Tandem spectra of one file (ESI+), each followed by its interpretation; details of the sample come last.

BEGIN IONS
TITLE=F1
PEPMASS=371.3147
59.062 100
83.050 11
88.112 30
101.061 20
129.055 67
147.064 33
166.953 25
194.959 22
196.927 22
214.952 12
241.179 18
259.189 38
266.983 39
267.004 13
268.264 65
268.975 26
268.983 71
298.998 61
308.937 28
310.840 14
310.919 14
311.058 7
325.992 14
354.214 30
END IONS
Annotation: Ion formula probably C22H43O4+. The call may need more than this one scan. Retention time: 0.2 min.

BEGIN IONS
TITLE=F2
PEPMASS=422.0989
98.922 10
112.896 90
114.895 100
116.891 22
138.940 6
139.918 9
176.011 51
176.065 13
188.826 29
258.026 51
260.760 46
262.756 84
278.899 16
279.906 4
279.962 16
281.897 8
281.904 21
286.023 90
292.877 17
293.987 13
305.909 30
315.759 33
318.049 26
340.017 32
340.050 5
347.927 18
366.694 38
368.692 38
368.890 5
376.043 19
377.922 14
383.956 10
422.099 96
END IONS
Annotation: Ion formula probably C20H21ClNO7+. Retention time: 0.4 min.

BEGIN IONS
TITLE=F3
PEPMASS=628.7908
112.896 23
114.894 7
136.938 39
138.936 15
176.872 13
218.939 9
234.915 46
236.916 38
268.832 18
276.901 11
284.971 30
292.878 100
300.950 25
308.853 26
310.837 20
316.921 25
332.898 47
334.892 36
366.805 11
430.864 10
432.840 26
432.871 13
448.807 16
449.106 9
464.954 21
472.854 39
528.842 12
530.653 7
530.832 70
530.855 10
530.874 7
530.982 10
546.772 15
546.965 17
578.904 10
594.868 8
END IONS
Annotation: Reads as inorganic or metal-containing ion. (p = 0.80). Retention time: 0.4 min.

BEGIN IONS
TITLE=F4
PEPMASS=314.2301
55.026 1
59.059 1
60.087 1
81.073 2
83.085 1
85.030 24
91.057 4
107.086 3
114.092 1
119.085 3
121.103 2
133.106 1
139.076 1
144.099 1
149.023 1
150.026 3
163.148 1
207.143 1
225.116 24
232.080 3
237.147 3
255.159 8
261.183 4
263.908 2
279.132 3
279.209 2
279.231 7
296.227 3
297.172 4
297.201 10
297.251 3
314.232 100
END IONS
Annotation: Ion formula C17H32NO4+; adduct and structure open. This scan alone may not settle the call. Retention time: 0.5 min.

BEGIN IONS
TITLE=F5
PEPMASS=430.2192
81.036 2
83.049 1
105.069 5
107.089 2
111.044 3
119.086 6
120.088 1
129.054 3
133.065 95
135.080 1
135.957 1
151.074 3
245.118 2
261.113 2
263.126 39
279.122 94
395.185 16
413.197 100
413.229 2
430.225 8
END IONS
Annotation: Ion formula probably C24H32NO6+. Another ion of the same compound would help confirm this. (p = 0.60). Retention time: 0.8 min.
Peaks: 105.069 C8H9+; 119.086 C9H11+; 133.065 C9H9O+; 279.122 C15H19O5+; 395.185 C24H27O5+; 413.197 C24H29O6+; 430.225 C24H32NO6+ (precursor)

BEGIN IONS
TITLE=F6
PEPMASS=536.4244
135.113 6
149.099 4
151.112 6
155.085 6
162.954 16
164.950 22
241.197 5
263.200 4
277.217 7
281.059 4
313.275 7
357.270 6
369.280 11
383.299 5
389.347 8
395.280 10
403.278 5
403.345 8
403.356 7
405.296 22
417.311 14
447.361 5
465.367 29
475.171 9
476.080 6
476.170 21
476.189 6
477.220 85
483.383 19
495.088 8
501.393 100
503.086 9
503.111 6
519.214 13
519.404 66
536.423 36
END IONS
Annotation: Low-mass fragments fit 151.112 C10H15O+, 135.113 C5H15N2O2+. Formula: undetermined. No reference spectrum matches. Retention time: 1.5 min.

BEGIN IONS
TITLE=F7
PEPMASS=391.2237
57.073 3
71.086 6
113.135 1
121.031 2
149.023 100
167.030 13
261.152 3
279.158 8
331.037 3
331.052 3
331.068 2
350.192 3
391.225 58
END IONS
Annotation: Low-mass fragments fit 71.086 C5H11+. Formula: undetermined. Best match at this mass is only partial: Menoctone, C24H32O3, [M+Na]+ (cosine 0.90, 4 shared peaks). Retention time: 1.8 min.

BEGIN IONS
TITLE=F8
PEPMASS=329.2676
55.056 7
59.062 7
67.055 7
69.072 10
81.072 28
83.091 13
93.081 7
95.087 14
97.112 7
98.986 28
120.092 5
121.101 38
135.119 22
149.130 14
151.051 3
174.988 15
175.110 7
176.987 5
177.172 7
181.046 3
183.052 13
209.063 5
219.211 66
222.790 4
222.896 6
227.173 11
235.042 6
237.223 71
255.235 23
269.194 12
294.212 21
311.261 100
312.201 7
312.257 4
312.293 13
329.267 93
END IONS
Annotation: Low-mass fragments fit 121.101 C9H13+, 67.055 C5H7+. Formula: undetermined. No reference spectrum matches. Retention time: 2.1 min.

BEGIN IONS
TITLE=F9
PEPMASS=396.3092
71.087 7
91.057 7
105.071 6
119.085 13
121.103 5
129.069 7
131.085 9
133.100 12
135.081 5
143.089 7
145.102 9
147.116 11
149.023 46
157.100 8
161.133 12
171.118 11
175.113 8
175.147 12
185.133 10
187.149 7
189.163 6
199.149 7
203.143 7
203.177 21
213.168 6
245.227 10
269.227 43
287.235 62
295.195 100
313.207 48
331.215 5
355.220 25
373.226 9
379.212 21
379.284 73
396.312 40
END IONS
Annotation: Ion formula probably C23H42NO4+. (p = 0.71). Retention time: 2.3 min.
Peaks: 105.071 C8H9+; 119.085 C9H11+; 131.085 C10H11+; 135.081 C9H11O+; 145.102 C11H13+; 147.116 C11H15+; 149.023 C8H5O3+; 157.100 C12H13+; 161.133 C12H17+; 175.113 C12H15O+; 185.133 C14H17+; 187.149 C14H19+; 189.163 C14H21+; 199.149 C15H19+; 203.143 C14H19O+; 245.227 C18H29+; 269.227 C20H29+; 287.235 C20H31O+; 379.284 C23H39O4+; 396.312 C23H42NO4+ (precursor)

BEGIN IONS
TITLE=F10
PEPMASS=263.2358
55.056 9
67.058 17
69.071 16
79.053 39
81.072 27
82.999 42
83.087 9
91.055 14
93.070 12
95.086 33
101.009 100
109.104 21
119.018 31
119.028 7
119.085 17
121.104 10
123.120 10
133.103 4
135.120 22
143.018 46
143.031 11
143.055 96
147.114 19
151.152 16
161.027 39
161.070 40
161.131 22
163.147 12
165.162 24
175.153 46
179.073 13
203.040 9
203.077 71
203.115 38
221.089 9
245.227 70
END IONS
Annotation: Losses from the precursor: H2O to 245.227. Low-mass fragments fit 119.085 C9H11+, 95.086 C7H11+, 93.070 C7H9+, 91.055 C7H7+, 69.071 C5H9+. Formula: undetermined. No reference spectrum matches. Retention time: 2.4 min.

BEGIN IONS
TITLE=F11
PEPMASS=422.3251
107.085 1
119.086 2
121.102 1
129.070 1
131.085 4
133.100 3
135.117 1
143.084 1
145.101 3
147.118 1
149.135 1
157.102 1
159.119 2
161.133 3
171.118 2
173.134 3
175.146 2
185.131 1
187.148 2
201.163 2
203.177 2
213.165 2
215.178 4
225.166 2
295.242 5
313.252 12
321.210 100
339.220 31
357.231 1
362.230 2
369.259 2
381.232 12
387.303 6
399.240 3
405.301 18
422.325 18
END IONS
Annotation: Ion formula C25H44NO4+; adduct and structure open. Some main peaks are unassigned, so the spectrum may be mixed. Retention time: 2.5 min.

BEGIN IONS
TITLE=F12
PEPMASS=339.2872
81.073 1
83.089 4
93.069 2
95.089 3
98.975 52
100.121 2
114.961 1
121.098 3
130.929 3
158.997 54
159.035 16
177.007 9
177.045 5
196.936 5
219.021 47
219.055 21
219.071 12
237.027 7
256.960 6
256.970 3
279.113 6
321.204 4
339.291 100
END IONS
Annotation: Ion formula probably C21H39O3+. May be an in-source fragment. Some main peaks are unassigned, so the spectrum may be mixed. Retention time: 2.9 min.

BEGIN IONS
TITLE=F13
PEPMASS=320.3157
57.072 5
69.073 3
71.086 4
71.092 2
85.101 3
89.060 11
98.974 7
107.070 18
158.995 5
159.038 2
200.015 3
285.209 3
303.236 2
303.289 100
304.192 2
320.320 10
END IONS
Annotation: Tentatively 2-(2-tetradecoxyethoxy)ethanol, CCCCCCCCCCCCCCOCCOCCO or a related isomer (C18H38O3, [M+NH4]+). (p = 0.55). Retention time: 2.9 min.
Peaks: 107.070 C4H11O3+; 303.289 C18H39O3+; 320.320 C18H42NO3+ (precursor)
Possible structures for C18H38O3 [M+NH4]+ (probability): 0.55 2-(2-tetradecoxyethoxy)ethanol, CCCCCCCCCCCCCCOCCOCCO; 0.45 none of these

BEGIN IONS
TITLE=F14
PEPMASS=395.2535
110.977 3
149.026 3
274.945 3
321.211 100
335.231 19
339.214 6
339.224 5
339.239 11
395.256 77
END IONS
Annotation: Ion formula probably C21H40KO4+. Another ion of the same compound would help confirm this. Retention time: 3.0 min.

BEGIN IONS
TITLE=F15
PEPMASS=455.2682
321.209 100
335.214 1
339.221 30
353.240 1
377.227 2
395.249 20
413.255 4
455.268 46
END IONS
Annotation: Losses from the precursor: C2H4O2 to 395.249. Ranked ion formulas (unconfirmed): C30H35N2O2+, score 0.31. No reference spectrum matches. Retention time: 3.0 min.

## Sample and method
Organism or sample type: Homo sapiens
Time: visit 4
Material: plasma
Clinical group: metabolic syndrome
Dataset: Metabolomics Workbench ST000663 - GNPS - Metabolic Syndrome Plasma Lipidomics
Tags: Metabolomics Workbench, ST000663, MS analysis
